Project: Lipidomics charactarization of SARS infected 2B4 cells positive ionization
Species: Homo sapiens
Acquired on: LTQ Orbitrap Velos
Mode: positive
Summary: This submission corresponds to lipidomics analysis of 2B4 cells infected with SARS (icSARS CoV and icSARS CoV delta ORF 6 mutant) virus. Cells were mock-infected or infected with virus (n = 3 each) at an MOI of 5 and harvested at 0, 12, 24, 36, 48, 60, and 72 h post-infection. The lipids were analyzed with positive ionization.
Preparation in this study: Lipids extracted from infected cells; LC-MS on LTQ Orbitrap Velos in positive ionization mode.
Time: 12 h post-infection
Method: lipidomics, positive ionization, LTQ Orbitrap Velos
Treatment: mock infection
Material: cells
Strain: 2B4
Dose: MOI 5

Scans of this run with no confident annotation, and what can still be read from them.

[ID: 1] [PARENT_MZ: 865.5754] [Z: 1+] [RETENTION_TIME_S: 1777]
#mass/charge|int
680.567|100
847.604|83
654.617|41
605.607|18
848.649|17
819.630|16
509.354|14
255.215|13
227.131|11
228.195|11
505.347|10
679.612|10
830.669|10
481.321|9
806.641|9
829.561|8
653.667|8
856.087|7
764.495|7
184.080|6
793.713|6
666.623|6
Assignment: Composition C45H86O13P+; not identified further. This ion alone may not settle the call.

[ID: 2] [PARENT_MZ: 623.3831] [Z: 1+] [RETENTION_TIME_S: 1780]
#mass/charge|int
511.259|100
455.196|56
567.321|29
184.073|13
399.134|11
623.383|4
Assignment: Precursor loses C4H8 to 567.321. Ranked ion formulas (unconfirmed): C38H56O5P+ (96% of fragment height). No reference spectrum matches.

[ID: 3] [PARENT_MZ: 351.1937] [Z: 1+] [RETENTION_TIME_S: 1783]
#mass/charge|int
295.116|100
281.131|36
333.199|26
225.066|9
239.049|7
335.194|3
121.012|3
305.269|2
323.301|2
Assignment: Composition C23H27O3+; not identified further. This scan alone may not settle the call. Much of the strong signal is not assigned to this ion.
